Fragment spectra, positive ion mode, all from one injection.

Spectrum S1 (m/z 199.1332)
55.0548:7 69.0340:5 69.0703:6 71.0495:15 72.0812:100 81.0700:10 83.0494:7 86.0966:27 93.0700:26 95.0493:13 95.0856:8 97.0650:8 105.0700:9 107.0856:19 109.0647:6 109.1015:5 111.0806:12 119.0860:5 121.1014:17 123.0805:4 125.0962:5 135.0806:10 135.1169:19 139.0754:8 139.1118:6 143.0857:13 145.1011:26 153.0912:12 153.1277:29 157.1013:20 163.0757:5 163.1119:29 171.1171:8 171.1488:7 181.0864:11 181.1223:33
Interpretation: Precursor loses H2O to 181.1223, 2 H2O to 163.1119, CH2O2 to 153.1277, C2H6O to 153.0912. By mass alone: 153.1277 C10H17O+, 153.0912 C9H13O2+, 139.1118 C9H15O+, 139.0754 C8H11O2+, 111.0806 C7H11O+, 109.0647 C7H9O+, 107.0856 C8H11+, 97.0650 C6H9O+, 95.0856 C7H11+, 95.0493 C6H7O+, 93.0700 C7H9+, 83.0494 C5H7O+, 81.0700 C6H9+, 71.0495 C4H7O+, 69.0703 C5H9+, 69.0340 C4H5O+. No confident formula. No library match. Retention 1.9 min.

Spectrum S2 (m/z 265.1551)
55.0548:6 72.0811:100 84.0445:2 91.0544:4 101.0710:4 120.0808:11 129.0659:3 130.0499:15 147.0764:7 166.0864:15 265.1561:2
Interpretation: [M+H]+ of C14H20N2O3; probably Valylphenylalanine, CC(C)C(N)C(=O)NC(Cc1ccccc1)C(=O)O or a near isomer. Retention 2.0 min.
Possible structures for C14H20N2O3 [M+H]+ (probability): 72% Valylphenylalanine, CC(C)C(N)C(=O)NC(Cc1ccccc1)C(=O)O; 28% none of these
Annotated peaks: m/z 55.0548 C4H7+; m/z 72.0811 C4H10N+; m/z 120.0808 C8H10N+; m/z 130.0499 C5H8NO3+; m/z 147.0764 C5H11N2O3+; m/z 166.0864 C9H12NO2+ (C5H9NO lost); m/z 265.1561 C14H21N2O3+ (precursor)

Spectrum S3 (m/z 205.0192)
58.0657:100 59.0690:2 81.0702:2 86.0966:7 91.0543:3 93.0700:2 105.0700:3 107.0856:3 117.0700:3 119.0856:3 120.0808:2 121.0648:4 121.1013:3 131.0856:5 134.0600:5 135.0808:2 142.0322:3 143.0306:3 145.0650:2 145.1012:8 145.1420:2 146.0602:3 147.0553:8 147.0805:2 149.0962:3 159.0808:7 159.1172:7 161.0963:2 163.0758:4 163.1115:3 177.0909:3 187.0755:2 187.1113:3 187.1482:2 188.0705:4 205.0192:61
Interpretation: No confident formula. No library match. Retention 1.9 min.

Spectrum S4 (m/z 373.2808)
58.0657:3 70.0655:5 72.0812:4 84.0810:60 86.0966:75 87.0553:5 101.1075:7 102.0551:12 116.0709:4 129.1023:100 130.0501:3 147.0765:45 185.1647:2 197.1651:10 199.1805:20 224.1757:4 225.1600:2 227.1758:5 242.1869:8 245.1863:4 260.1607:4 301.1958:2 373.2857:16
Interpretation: Tentatively Leu-Lys-Leu, CC(C)CC(N)C(=O)NC(CCCCN)C(=O)NC(CC(C)C)C(=O)O or a related isomer (C18H36N4O4, [M+H]+). Retention 2.0 min.
Annotated peaks: m/z 70.0655 C4H8N+; m/z 72.0812 C4H10N+; m/z 84.0810 C5H10N+; m/z 86.0966 C5H12N+; m/z 87.0553 C3H7N2O+; m/z 101.1075 C5H13N2+; m/z 102.0551 C4H8NO2+; m/z 129.1023 C6H13N2O+; m/z 147.0765 C5H11N2O3+; m/z 197.1651 C11H21N2O+; m/z 199.1805 C11H23N2O+; m/z 224.1757 C12H22N3O+; m/z 227.1758 C12H23N2O2+; m/z 242.1869 C12H24N3O2+

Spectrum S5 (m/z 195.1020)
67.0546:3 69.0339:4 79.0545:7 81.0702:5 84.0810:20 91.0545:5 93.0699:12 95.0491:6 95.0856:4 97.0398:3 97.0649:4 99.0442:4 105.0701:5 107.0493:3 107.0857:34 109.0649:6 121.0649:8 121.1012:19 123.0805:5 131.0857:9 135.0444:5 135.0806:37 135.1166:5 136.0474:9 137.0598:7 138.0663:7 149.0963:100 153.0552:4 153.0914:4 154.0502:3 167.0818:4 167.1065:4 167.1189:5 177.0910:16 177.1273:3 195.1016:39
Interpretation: Precursor loses H2O to 177.0910, CH2O2 to 149.0963, C2H4O2 to 135.0806. By mass alone: 149.0963 C10H13O+, 138.0663 C6H8N3O+, 137.0598 C8H9O2+, 135.0806 C9H11O+, 121.0649 C8H9O+, 109.0649 C7H9O+, 107.0857 C8H11+, 105.0701 C8H9+, 95.0491 C6H7O+, 93.0699 C7H9+, 84.0810 C5H10N+, 79.0545 C6H7+. No confident formula. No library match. Retention 1.9 min.

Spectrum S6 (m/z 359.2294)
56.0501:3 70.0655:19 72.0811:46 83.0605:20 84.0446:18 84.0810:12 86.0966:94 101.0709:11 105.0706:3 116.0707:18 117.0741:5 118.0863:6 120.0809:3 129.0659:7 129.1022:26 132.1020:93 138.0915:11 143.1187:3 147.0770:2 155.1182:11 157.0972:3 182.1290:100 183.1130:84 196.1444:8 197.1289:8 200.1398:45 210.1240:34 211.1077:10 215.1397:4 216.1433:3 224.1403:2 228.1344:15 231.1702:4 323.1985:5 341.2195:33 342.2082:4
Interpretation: Tentatively Gln-Val-Leu, CC(C)CC(NC(=O)C(NC(=O)C(N)CCC(N)=O)C(C)C)C(=O)O or a related isomer (C16H30N4O5, [M+H]+). Retention 2.0 min.
Possible structures for C16H30N4O5 [M+H]+ (probability): 33% Gln-Val-Leu, CC(C)CC(NC(=O)C(NC(=O)C(N)CCC(N)=O)C(C)C)C(=O)O; 12% Gln-Val-Ile, CCC(C)C(NC(=O)C(NC(=O)C(N)CCC(N)=O)C(C)C)C(=O)O; 55% none of these
Annotated peaks: m/z 70.0655 C4H8N+; m/z 72.0811 C4H10N+; m/z 83.0605 C4H7N2+; m/z 84.0446 C4H6NO+; m/z 84.0810 C5H10N+; m/z 86.0966 C5H12N+; m/z 101.0709 C4H9N2O+; m/z 116.0707 C5H10NO2+; m/z 118.0863 C5H12NO2+; m/z 129.0659 C5H9N2O2+; m/z 129.1022 C6H13N2O+; m/z 132.1020 C6H14NO2+; m/z 138.0915 C8H12NO+; m/z 155.1182 C8H15N2O+; m/z 182.1290 C9H16N3O+; m/z 183.1130 C9H15N2O2+; m/z 196.1444 C10H18N3O+; m/z 197.1289 C10H17N2O2+; m/z 200.1398 C9H18N3O2+; m/z 210.1240 C10H16N3O2+; m/z 211.1077 C10H15N2O3+; m/z 228.1344 C10H18N3O3+; m/z 341.2195 C16H29N4O4+ (H2O lost)

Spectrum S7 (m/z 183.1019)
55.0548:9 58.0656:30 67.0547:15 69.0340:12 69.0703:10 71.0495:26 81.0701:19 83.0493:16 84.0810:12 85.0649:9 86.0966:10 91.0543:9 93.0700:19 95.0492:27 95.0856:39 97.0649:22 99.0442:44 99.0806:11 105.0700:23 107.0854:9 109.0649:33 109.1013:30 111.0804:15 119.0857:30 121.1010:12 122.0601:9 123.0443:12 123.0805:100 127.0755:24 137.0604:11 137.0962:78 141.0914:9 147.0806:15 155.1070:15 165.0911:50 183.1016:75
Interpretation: Precursor loses H2O to 165.0911, CH2O2 to 137.0962, C2H4O2 to 123.0805, C2H2O3 to 109.1013. By mass alone: 165.0911 C10H13O2+, 155.1070 C9H15O2+, 141.0914 C8H13O2+, 137.0962 C9H13O+, 127.0755 C7H11O2+, 123.0805 C8H11O+, 123.0443 C7H7O2+, 122.0601 C7H8NO+, 119.0857 C9H11+, 111.0804 C7H11O+, 109.1013 C8H13+, 109.0649 C7H9O+, 107.0854 C8H11+, 105.0700 C8H9+, 99.0806 C6H11O+, 99.0442 C5H7O2+, 97.0649 C6H9O+, 95.0856 C7H11+, 95.0492 C6H7O+, 93.0700 C7H9+, 91.0543 C7H7+, 85.0649 C5H9O+, 83.0493 C5H7O+, 81.0701 C6H9+, 71.0495 C4H7O+, 69.0703 C5H9+, 69.0340 C4H5O+, 67.0547 C5H7+, 58.0656 C3H8N+. No confident formula. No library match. Retention 2.0 min.

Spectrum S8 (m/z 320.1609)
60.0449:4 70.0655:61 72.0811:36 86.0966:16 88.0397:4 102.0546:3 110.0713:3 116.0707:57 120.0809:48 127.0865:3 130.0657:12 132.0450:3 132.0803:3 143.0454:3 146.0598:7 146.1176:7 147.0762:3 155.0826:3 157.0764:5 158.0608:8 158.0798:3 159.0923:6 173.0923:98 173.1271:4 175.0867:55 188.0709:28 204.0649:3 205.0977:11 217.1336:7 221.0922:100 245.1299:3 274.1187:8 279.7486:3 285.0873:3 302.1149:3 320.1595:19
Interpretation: Tentatively Pro-Gly-Phe, O=C(CNC(=O)C1CCCN1)NC(Cc1ccccc1)C(=O)O or a related isomer (C16H21N3O4, [M+H]+). A better scan would help confirm this. Retention 1.9 min.
Possible structures for C16H21N3O4 [M+H]+ (probability): 57% Pro-Gly-Phe, O=C(CNC(=O)C1CCCN1)NC(Cc1ccccc1)C(=O)O; 43% none of these
Annotated peaks: m/z 70.0655 C4H8N+; m/z 72.0811 C4H10N+; m/z 86.0966 C5H12N+; m/z 116.0707 C5H10NO2+; m/z 120.0809 C8H10N+; m/z 130.0657 C9H8N+; m/z 146.0598 C9H8NO+; m/z 146.1176 C7H16NO2+; m/z 157.0764 C10H9N2+; m/z 158.0608 C10H8NO+; m/z 159.0923 C10H11N2+; m/z 173.0923 C7H13N2O3+; m/z 175.0867 C10H11N2O+; m/z 188.0709 C11H10NO2+; m/z 205.0977 C11H13N2O2+; m/z 217.1336 C13H17N2O+; m/z 221.0922 C11H13N2O3+ (C5H9NO lost); m/z 274.1187 C14H16N3O3+ (C2H6O lost); m/z 320.1595 C16H22N3O4+ (precursor)

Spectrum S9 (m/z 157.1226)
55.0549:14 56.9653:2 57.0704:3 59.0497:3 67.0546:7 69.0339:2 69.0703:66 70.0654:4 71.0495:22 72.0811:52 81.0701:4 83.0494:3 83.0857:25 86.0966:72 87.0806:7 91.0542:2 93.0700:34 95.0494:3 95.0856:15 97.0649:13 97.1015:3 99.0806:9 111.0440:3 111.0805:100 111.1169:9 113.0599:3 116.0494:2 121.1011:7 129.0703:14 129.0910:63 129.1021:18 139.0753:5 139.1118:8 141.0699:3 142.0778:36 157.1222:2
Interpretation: Precursor loses C2H4 to 129.0910, C2H6O to 111.0805. By mass alone: 139.1118 C9H15O+, 129.1021 C6H13N2O+, 129.0910 C7H13O2+, 111.1169 C8H15+, 111.0805 C7H11O+, 99.0806 C6H11O+, 97.0649 C6H9O+, 95.0856 C7H11+, 87.0806 C5H11O+, 86.0966 C5H12N+, 83.0857 C6H11+, 71.0495 C4H7O+, 69.0703 C5H9+, 67.0546 C5H7+. No confident formula. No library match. Retention 2.0 min.

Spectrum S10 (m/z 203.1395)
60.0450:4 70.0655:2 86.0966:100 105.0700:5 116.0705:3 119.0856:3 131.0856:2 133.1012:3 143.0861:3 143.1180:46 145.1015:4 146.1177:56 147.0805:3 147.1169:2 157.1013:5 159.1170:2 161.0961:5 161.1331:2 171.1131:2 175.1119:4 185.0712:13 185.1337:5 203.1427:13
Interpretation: Tentatively methyl (2S)-2-[(2-aminoacetyl)amino]-4-methylpentanoate, COC(=O)C(CC(C)C)NC(=O)CN or a related isomer (C9H18N2O3, [M+H]+). Retention 1.9 min.
Possible structures for C9H18N2O3 [M+H]+ (probability): 63% methyl (2S)-2-[(2-aminoacetyl)amino]-4-methylpentanoate, COC(=O)C(CC(C)C)NC(=O)CN; 3% methyl (2S,3S)-2-[(2-aminoacetyl)amino]-3-methylpentanoate, CCC(C)C(NC(=O)CN)C(=O)OC; 34% none of these
Annotated peaks: m/z 60.0450 C2H6NO+; m/z 86.0966 C5H12N+; m/z 105.0700 C8H9+ (CH10N2O3 lost); m/z 143.1180 C7H15N2O+ (C2H4O2 lost); m/z 146.1177 C7H16NO2+ (C2H3NO lost)

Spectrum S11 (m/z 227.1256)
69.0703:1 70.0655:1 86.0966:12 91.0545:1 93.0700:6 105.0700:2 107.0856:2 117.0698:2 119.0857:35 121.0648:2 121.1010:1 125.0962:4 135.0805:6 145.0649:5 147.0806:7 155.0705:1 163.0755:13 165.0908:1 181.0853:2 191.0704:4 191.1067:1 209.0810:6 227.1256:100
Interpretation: By mass alone: 86.0966 C5H12N+. No confident formula. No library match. Retention 1.9 min.

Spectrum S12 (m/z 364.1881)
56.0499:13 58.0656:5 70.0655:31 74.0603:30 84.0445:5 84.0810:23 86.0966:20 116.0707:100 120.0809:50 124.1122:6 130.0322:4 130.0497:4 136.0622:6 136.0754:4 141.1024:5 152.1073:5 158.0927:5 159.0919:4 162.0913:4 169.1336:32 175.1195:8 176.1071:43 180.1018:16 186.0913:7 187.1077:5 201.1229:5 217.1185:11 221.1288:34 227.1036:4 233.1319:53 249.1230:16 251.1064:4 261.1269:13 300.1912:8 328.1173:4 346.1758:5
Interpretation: [M+H]+ of C18H25N3O5; probably Phe-Thr-Pro, CC(O)C(NC(=O)C(N)Cc1ccccc1)C(=O)N1CCCC1C(=O)O or a near isomer. Retention 2.0 min.
Possible structures for C18H25N3O5 [M+H]+ (probability): 70% Phe-Thr-Pro, CC(O)C(NC(=O)C(N)Cc1ccccc1)C(=O)N1CCCC1C(=O)O; 30% none of these
Annotated peaks: m/z 56.0499 C3H6N+; m/z 58.0656 C3H8N+; m/z 70.0655 C4H8N+; m/z 74.0603 C3H8NO+; m/z 84.0445 C4H6NO+; m/z 84.0810 C5H10N+; m/z 86.0966 C5H12N+; m/z 116.0707 C5H10NO2+; m/z 120.0809 C8H10N+; m/z 124.1122 C8H14N+; m/z 136.0754 C8H10NO+; m/z 141.1024 C7H13N2O+; m/z 152.1073 C9H14NO+; m/z 158.0927 C6H12N3O2+; m/z 162.0913 C10H12NO+; m/z 169.1336 C9H17N2O+; m/z 176.1071 C11H14NO+; m/z 180.1018 C10H14NO2+; m/z 186.0913 C12H12NO+; m/z 187.1077 C8H15N2O3+; m/z 201.1229 C9H17N2O3+; m/z 217.1185 C9H17N2O4+; m/z 221.1288 C12H17N2O2+; m/z 227.1036 C10H15N2O4+; m/z 249.1230 C13H17N2O3+; m/z 261.1269 C17H15N3+•; m/z 346.1758 C18H24N3O4+ (H2O lost)

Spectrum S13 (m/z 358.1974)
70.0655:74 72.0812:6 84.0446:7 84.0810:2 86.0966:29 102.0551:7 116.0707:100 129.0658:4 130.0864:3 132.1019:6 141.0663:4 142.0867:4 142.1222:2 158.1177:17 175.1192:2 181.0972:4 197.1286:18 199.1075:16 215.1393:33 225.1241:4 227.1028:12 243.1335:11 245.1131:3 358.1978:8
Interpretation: Tentatively Ile-Glu-Pro, CCC(C)C(N)C(=O)NC(CCC(=O)O)C(=O)N1CCCC1C(=O)O or a related isomer (C16H27N3O6, [M+H]+). Likely class: Carboxylic acids and derivatives. Retention 1.9 min.
Possible structures for C16H27N3O6 [M+H]+ (probability): 9% Glu-Leu-Pro, CC(C)CC(NC(=O)C(N)CCC(=O)O)C(=O)N1CCCC1C(=O)O; 5% Ile-Glu-Pro, CCC(C)C(N)C(=O)NC(CCC(=O)O)C(=O)N1CCCC1C(=O)O; 4% Leu-Glu-Pro, CC(C)CC(N)C(=O)NC(CCC(=O)O)C(=O)N1CCCC1C(=O)O; 3% Glu-Ile-Pro, CCC(C)C(NC(=O)C(N)CCC(=O)O)C(=O)N1CCCC1C(=O)O; 79% none of these
Annotated peaks: m/z 70.0655 C4H8N+; m/z 72.0812 C4H10N+; m/z 84.0446 C4H6NO+; m/z 86.0966 C5H12N+; m/z 102.0551 C4H8NO2+; m/z 116.0707 C5H10NO2+; m/z 132.1019 C6H14NO2+; m/z 158.1177 C8H16NO2+; m/z 197.1286 C10H17N2O2+; m/z 199.1075 C9H15N2O3+; m/z 215.1393 C10H19N2O3+; m/z 227.1028 C10H15N2O4+; m/z 243.1335 C11H19N2O4+; m/z 358.1978 C16H28N3O6+ (precursor)

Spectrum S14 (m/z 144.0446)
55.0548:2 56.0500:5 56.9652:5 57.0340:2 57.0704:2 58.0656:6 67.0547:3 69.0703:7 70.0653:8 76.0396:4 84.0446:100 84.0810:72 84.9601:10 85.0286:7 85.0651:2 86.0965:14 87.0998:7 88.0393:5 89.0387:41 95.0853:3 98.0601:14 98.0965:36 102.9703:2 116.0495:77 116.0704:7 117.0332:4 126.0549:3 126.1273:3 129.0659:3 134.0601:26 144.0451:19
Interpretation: Ion formula C9H6NO+; adduct and structure open. Retention 1.9 min.

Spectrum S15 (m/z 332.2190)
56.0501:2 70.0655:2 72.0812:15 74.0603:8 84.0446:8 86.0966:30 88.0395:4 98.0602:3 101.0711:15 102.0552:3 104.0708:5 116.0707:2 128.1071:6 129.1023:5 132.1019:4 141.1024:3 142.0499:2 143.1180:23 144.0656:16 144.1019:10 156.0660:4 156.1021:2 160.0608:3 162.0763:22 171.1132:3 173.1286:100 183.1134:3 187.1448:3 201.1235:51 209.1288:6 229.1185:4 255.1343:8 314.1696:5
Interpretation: Likely formula C15H29N3O5 ([M+H]+, ion C15H30N3O5+). Retention 2.0 min.
Possible structures for C15H29N3O5 [M+H]+ (probability): 21% Thr-Val-Leu, CC(C)CC(NC(=O)C(NC(=O)C(N)C(C)O)C(C)C)C(=O)O; 9% Thr-Val-Ile, CCC(C)C(NC(=O)C(NC(=O)C(N)C(C)O)C(C)C)C(=O)O; 70% none of these
Annotated peaks: m/z 72.0812 C4H10N+; m/z 74.0603 C3H8NO+; m/z 84.0446 C4H6NO+; m/z 86.0966 C5H12N+; m/z 88.0395 C3H6NO2+; m/z 101.0711 C4H9N2O+; m/z 104.0708 C4H10NO2+; m/z 128.1071 C7H14NO+; m/z 129.1023 C6H13N2O+; m/z 143.1180 C7H15N2O+; m/z 144.0656 C6H10NO3+; m/z 144.1019 C7H14NO2+; m/z 162.0763 C6H12NO4+; m/z 173.1286 C8H17N2O2+; m/z 201.1235 C9H17N2O3+; m/z 229.1185 C10H17N2O4+; m/z 255.1343 C12H19N2O4+ (C3H11NO lost)

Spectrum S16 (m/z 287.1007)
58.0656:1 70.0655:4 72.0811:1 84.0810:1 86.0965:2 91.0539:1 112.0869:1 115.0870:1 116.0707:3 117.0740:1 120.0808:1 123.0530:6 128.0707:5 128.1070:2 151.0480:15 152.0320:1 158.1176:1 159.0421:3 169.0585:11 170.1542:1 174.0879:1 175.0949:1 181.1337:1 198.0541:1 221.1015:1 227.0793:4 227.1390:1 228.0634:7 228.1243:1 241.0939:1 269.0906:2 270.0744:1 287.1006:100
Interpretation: Precursor loses H2O to 269.0906, C2H4O2 to 227.0793. By mass alone: 174.0879 C6H12N3O3+, 128.1070 C7H14NO+, 128.0707 C6H10NO2+, 120.0808 C8H10N+, 116.0707 C5H10NO2+, 112.0869 C5H10N3+, 86.0965 C5H12N+, 72.0811 C4H10N+, 70.0655 C4H8N+, 58.0656 C3H8N+. Ranked ion formulas (unconfirmed): C13H16N2NaO4+ 0.10. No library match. Retention 2.1 min.

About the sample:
Source given for the study: environmental samples
Acquired on: Q Exactive
Preparation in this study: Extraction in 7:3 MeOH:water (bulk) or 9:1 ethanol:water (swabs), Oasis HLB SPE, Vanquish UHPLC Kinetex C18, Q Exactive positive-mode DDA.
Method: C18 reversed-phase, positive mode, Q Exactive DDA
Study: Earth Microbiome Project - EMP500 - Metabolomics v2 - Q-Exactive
